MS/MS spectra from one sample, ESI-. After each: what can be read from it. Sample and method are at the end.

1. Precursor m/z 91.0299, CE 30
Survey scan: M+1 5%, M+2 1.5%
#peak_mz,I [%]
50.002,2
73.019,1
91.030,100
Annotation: Likely formula C5H4N2 ([M-H]-, ion C5H3N2-). This scan alone may not settle the call. tR 11.6 min.
Candidates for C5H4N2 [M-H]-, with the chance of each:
- Pyrrole-2-carbonitrile, N#Cc1ccc[nH]1: 31%
- 1H-pyrrole-3-carbonitrile, N#Cc1cc[nH]c1: 5%
- pent-2-enedinitrile, N#CC=CCC#N: 3%
- not listed: 61%
Fragment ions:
- 91.030 = C5H3N2- (precursor)
- 50.002 = C3N- (C2H3N lost)

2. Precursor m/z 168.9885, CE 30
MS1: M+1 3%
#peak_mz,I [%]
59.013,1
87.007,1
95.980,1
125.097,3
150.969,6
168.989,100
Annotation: Reads as inorganic or metal-containing ion. This scan alone may not settle the call. tR 11.5 min.

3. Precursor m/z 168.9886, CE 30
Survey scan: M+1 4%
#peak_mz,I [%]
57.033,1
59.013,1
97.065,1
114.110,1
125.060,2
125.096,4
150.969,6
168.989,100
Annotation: Reads as inorganic or metal-containing ion. This scan alone may not settle the call. tR 11.6 min.

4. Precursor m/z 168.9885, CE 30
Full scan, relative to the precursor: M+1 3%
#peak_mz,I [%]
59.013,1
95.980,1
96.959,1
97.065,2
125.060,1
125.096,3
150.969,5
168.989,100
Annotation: Reads as inorganic or metal-containing ion. This scan alone may not settle the call. tR 12.2 min.

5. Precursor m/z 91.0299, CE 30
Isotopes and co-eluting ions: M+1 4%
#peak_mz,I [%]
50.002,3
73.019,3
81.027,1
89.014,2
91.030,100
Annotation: Best ion formula, uncertain: C5H3N2-. This scan alone may not settle the call. tR 11.8 min.

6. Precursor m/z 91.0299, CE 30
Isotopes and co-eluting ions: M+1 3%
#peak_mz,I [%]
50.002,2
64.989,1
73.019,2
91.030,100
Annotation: Ion formula C5H3N2-; adduct and structure open. This scan alone may not settle the call. tR 11.5 min.

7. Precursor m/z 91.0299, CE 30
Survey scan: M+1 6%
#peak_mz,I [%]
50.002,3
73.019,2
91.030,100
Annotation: Likely formula C5H4N2 ([M-H]-, ion C5H3N2-). This scan alone may not settle the call. tR 11.9 min.
Candidates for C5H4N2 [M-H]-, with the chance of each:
- Pyrrole-2-carbonitrile, N#Cc1ccc[nH]1: 31%
- 1H-pyrrole-3-carbonitrile, N#Cc1cc[nH]c1: 5%
- pent-2-enedinitrile, N#CC=CCC#N: 3%
- not listed: 61%
Fragment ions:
- 91.030 = C5H3N2- (precursor)
- 50.002 = C3N- (C2H3N lost)

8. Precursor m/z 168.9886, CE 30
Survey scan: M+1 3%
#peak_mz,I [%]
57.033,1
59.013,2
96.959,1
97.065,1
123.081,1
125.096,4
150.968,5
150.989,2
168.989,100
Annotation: Reads as inorganic or metal-containing ion. This scan alone may not settle the call. tR 11.4 min.

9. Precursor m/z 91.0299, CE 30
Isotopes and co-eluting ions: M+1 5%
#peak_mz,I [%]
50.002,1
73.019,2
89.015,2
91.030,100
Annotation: Best ion formula, uncertain: C5H3N2-. This scan alone may not settle the call. tR 12.4 min.

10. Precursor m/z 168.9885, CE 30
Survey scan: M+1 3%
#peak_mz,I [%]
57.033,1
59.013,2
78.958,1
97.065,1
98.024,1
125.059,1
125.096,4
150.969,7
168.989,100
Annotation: Reads as inorganic or metal-containing ion. This scan alone may not settle the call. tR 12.0 min.

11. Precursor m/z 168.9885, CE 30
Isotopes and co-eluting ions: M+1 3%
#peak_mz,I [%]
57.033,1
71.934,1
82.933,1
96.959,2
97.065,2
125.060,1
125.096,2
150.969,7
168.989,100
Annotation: Reads as inorganic or metal-containing ion. This scan alone may not settle the call. tR 12.1 min.

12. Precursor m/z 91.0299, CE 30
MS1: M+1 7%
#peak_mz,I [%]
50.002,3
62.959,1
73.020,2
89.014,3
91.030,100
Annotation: Best ion formula, uncertain: C5H3N2-. This scan alone may not settle the call. tR 11.7 min.

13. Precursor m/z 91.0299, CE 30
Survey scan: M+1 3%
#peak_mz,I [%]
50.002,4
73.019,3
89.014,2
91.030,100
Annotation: Best ion formula, uncertain: C5H3N2-. This scan alone may not settle the call. tR 12.2 min.

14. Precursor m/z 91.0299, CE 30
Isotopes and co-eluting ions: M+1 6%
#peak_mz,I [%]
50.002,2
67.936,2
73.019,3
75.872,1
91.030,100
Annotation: Ion formula C5H3N2-; adduct and structure open. This scan alone may not settle the call. tR 12.1 min.

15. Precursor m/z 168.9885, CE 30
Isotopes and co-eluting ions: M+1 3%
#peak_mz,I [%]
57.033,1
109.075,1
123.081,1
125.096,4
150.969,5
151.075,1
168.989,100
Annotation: Reads as inorganic or metal-containing ion. This scan alone may not settle the call. tR 11.7 min.

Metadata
Organism or sample type: Homo sapiens
Acquired on: Thermo Q Exactive Plus Orbitrap
Genotype: wild type
Method: HILIC amide, negative mode, 1,2-13C-glucose labelling
Material: cultured cells
Strain: H441
Treatment: vehicle (DMSO)
Sample metadata: cell type: WT
Data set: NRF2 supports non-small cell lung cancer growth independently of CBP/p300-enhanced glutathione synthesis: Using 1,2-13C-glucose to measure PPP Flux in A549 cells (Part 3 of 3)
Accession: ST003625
